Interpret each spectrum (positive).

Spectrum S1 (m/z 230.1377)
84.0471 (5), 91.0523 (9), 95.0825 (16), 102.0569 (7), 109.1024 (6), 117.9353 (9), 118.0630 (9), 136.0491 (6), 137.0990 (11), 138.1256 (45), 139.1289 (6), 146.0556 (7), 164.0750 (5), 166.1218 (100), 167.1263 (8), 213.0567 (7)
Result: Tentative composition C11H20NO4+. This spectrum alone may not be enough to confirm it. Retention 1.3 min.
Assigned peaks: 138.1256: C9H16N+ (C2H4O4 lost) | 166.1218: C10H16NO+ (CH2O2 + H2O lost)
Structure candidates for C11H19NO4 [M+H]+, most likely first: O=C(O)CNCC1(CC(=O)O)CCCCC1 (in silico) 12% | none of these 88%

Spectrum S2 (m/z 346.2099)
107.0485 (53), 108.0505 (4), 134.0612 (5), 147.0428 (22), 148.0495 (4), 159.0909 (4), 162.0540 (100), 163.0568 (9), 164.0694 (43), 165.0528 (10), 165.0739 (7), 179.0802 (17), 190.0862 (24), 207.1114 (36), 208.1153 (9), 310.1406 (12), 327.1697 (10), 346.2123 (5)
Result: Composition C19H28N3O3+; not identified further. Likely class: Benzene and substituted derivatives. Retention 3.0 min.
Assigned peaks: 107.0485: C7H7O+ | 147.0428: C9H7O2+ | 148.0495: C7H6N3O+ | 159.0909: C10H11N2+ | 162.0540: C9H8NO2+ | 164.0694: C9H10NO2+ | 165.0528: C9H9O3+ | 179.0802: C9H11N2O2+ | 207.1114: C11H15N2O2+ | 346.2123: C19H28N3O3+ precursor
Structure candidates for C19H24N2O3 [M+NH4]+, most likely first: labetalol, CC(CCc1ccccc1)NCC(O)c1ccc(O)c(C(N)=O)c1 30% | none of these 70%

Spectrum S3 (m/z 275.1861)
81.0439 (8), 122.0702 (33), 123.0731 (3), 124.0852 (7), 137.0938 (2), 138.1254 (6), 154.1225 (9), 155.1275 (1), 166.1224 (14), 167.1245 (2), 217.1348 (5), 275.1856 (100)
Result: Ranked ion formulas (unconfirmed): C15H23N4O+ 0.82. The first would be C15H22N4O as [M+H]+. If C15H23N4O+: assigned ions: 166.1224 C10H16NO+, 154.1225 C9H16NO+, 124.0852 C6H10N3+, 122.0702 C6H8N3+, 81.0439 C4H5N2+. Retention 3.1 min.

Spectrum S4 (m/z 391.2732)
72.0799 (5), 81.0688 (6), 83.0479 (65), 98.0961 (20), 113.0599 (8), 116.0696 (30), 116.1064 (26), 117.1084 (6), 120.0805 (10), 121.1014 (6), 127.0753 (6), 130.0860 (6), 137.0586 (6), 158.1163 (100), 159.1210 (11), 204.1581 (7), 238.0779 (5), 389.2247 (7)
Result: By mass alone: 130.0860 C6H12NO2+, 127.0753 C7H11O2+, 120.0805 C8H10N+, 116.1064 C6H14NO+, 116.0696 C5H10NO2+, 98.0961 C6H12N+, 81.0688 C6H9+, 72.0799 C4H10N+. Retention 3.5 min.

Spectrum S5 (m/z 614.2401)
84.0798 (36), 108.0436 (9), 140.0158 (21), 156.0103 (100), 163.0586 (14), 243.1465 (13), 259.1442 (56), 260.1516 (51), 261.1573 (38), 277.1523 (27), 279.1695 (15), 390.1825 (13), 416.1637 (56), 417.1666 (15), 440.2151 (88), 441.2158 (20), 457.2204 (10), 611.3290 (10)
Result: By mass alone: 84.0798 C5H10N+. Often a marker: 84.0798 (lysine or pipecolate immonium); isomers are possible. Retention 3.7 min.

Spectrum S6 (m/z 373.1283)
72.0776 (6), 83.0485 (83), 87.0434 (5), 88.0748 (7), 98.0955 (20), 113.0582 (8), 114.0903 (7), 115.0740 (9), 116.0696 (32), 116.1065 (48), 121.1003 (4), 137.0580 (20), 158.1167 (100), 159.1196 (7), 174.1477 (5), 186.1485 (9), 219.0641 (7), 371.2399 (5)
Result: Tentative composition C20H21O7+. This scan alone may not settle the call. Some main peaks are unassigned, so the spectrum may be mixed. Retention 3.7 min.

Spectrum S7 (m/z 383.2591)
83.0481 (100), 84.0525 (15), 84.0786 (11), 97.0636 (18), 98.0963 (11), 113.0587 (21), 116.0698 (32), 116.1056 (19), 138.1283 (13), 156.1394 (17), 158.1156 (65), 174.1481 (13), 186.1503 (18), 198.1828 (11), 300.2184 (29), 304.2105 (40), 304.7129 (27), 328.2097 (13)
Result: By mass alone: 174.1481 C9H20NO2+, 116.0698 C5H10NO2+, 98.0963 C6H12N+. Retention 3.8 min.

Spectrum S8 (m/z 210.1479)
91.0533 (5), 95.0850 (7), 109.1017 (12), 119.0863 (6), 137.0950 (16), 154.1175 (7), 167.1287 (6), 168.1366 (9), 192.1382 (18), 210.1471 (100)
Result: C12H20NO2+; most likely C12H19NO2 as [M+H]+. No structure assigned. Retention 4.0 min.

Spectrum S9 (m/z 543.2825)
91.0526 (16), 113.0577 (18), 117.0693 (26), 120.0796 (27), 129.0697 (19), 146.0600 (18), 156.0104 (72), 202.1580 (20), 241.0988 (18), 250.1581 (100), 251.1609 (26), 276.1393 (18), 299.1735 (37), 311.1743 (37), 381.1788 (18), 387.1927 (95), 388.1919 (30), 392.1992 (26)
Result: By mass alone: 129.0697 C10H9+, 120.0796 C8H10N+, 117.0693 C9H9+. Often a marker: 120.0796 (phenylalanine immonium); isomers are possible. Retention 4.5 min.

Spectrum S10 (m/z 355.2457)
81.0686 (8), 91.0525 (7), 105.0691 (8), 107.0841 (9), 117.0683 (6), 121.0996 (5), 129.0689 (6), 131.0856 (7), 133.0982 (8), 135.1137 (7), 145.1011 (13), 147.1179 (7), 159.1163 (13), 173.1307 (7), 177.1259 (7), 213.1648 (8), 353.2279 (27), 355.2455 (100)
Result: Tentative composition C20H35O5+. This spectrum alone may not be enough to confirm it. Retention 4.6 min.
Assigned peaks: 81.0686: C6H9+ | 91.0525: C7H7+ | 105.0691: C8H9+ | 107.0841: C8H11+ | 117.0683: C9H9+ | 121.0996: C9H13+ | 129.0689: C10H9+ | 145.1011: C11H13+ | 159.1163: C12H15+ | 173.1307: C13H17+ | 177.1259: C12H17O+ | 355.2455: C20H35O5+ precursor

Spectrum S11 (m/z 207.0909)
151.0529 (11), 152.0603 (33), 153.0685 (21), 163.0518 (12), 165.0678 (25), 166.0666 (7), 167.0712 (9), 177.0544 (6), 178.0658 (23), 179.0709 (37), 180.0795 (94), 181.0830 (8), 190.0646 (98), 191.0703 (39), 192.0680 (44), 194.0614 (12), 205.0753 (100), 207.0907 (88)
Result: Composition C14H11N2+; not identified further. Possibly formed in the source. Retention 4.7 min.
Assigned peaks: 151.0529: C12H7+ (C2H4N2 lost) | 152.0603: C12H8+• | 153.0685: C12H9+ (C2H2N2 lost) | 165.0678: C13H9+ (CH2N2 lost) | 179.0709: C13H9N+• | 180.0795: C13H10N+ (HCN lost) | 190.0646: C14H8N+ (NH3 lost) | 207.0907: C14H11N2+ precursor

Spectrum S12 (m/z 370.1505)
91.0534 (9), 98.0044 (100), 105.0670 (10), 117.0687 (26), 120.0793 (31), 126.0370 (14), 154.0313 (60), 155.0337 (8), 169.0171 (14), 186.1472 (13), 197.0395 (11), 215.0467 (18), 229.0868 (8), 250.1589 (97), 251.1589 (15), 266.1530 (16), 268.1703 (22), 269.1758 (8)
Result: By mass alone: 120.0793 C8H10N+, 117.0687 C9H9+, 91.0534 C7H7+. Often a marker: 120.0793 (phenylalanine immonium); isomers are possible. Retention 4.7 min.

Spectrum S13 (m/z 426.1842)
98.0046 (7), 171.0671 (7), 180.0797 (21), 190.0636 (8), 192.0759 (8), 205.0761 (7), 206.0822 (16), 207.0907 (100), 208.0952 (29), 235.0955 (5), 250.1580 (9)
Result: Ranked ion formulas (unconfirmed): C23H28N3O3S+ 0.21. Retention 4.8 min.

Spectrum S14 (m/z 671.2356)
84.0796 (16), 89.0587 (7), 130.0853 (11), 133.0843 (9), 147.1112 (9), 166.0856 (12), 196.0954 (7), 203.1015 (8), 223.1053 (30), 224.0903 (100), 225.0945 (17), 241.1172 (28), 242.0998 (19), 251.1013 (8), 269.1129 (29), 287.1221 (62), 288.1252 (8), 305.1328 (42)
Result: By mass alone: 147.1112 C6H15N2O2+, 89.0587 C4H9O2+, 84.0796 C5H10N+. Often a marker: 84.0796 (lysine or pipecolate immonium); isomers are possible. Retention 5.0 min.

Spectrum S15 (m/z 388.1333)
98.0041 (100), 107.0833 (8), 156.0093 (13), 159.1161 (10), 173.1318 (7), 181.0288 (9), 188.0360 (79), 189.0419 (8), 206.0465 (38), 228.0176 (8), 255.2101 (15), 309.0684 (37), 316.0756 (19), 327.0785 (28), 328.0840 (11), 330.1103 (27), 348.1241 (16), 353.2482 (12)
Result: By mass alone: 173.1318 C13H17+, 159.1161 C12H15+. Retention 5.3 min.

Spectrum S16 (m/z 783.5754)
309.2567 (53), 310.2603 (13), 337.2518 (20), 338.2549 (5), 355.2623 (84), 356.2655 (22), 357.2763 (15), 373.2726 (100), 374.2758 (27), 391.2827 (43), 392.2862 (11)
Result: Tentative composition C48H79O8+. This spectrum alone may not be enough to confirm it. Retention 5.6 min.
Assigned peaks: 309.2567: C23H33+ | 337.2518: C24H33O+ | 355.2623: C24H35O2+ | 357.2763: C24H37O2+ | 373.2726: C24H37O3+ | 391.2827: C24H39O4+
Structure candidates for C48H78O8 [M+H]+, most likely first: CC(CCC(=O)O)C1CCC2C3C(O)CC4CC(OC(=O)CCC(C)C5CCC6C7C(O)CC8CC(O)CCC8(C)C7CC(O)C56C)CCC4(C)C3CCC12C 20% | CC(CCC(=O)OC1CCC2(C)C(C1)CC(O)C1C2CC(O)C2(C)C(C(C)CCC(=O)O)CCC12)C1CCC2C3CCC4CC(O)CCC4(C)C3CC(O)C12C 5% | CC(CCC(=O)OC1CCC2(C)C(C1)CC(O)C1C2CC(O)C2(C)C(C(C)CCC(=O)O)CCC12)C1CCC2C3C(O)CC4CC(O)CCC4(C)C3CCC12C 4% | none of these 71%

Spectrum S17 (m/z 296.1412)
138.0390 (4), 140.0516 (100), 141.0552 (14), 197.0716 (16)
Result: Ranked ion formulas (unconfirmed): C14H22N3O2S+ 0.33. Retention 6.0 min.

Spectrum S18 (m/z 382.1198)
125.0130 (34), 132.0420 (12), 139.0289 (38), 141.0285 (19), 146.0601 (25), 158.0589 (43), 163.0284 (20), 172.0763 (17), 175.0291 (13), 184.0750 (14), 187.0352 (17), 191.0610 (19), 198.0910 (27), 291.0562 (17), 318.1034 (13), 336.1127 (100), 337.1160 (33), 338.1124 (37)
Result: Losses from the precursor: CH2O2 to 336.1127, CH2O2 + H2O to 318.1034, C3H9NO2 to 291.0562. Retention 6.5 min.

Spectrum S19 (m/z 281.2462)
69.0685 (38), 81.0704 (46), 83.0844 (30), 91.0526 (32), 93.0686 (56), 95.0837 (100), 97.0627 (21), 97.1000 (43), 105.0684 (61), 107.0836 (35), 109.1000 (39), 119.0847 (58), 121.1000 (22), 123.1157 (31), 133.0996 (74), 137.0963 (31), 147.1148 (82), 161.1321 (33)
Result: Composition C18H33O2+; not identified further. Retention 6.6 min.
Assigned peaks: 69.0685: C5H9+ | 83.0844: C6H11+ | 91.0526: C7H7+ | 93.0686: C7H9+ | 97.1000: C7H13+ | 105.0684: C8H9+ | 109.1000: C8H13+ | 119.0847: C9H11+ | 121.1000: C9H13+ | 123.1157: C9H15+ | 133.0996: C10H13+ | 147.1148: C11H15+

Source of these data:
Organism: Homo sapiens
Instrument: maXis
Preparation in this study: Feces extracted in 50% MeOH with sulfamethazine, diluted 10x, C18 reversed-phase UHPLC on a Bruker maXis Impact QTOF.
Extract: 50% methanol
Clinical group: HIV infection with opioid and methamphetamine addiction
Material: feces
Treatment: no buffer
Method: C18 RP-UHPLC, Bruker maXis Impact
Data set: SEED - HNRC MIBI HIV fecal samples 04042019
Keywords: CMI, SEED, HIV, fecal, Human
